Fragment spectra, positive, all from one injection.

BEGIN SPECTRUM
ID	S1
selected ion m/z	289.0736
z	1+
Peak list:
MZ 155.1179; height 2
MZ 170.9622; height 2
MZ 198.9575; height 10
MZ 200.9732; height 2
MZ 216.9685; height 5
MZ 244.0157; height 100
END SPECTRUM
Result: Neutral losses: C2H7N to 244.0157. Ranked ion formulas (unconfirmed): C15H14ClN2O2+, score 0.23. It comes off at 1.0 min.

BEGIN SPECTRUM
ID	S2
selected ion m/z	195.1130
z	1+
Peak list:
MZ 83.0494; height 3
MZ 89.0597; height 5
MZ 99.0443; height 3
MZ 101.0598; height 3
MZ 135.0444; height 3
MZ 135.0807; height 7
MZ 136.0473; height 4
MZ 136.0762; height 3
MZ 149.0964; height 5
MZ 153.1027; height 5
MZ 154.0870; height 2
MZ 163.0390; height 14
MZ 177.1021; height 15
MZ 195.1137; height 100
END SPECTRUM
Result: C10H15N2O2+; most likely C10H14N2O2 as [M+H]+. No structure assigned. It comes off at 1.1 min.
Peak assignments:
83.0494 C5H7O+
99.0443 C5H7O2+
101.0598 C5H9O2+
135.0444 C8H7O2+
135.0807 C9H11O+
136.0762 C8H10NO+
153.1027 C8H13N2O+
154.0870 C8H12NO2+
177.1021 C10H13N2O+
195.1137 precursor

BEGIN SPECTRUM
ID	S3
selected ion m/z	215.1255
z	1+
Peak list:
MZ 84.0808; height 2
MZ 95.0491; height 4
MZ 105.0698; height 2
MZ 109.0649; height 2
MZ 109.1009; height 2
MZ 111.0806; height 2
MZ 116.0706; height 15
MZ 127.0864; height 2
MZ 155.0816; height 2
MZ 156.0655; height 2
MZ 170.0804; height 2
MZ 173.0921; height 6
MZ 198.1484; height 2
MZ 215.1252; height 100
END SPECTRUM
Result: Low-mass fragments fit 173.0921 C7H13N2O3+, 156.0655 C7H10NO3+, 155.0816 C7H11N2O2+, 84.0808 C5H10N+. It comes off at 1.2 min.

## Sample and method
Source given for the study: environmental samples
Acquired on: Q Exactive
Preparation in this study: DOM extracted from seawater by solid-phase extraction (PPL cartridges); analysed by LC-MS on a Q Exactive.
Extract: solid-phase extraction (PPL)
Setting: coral reef
Material: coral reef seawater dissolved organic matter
Method: Q Exactive LC-MS
Data set: DOM - Curacao Coral Reef
Keywords: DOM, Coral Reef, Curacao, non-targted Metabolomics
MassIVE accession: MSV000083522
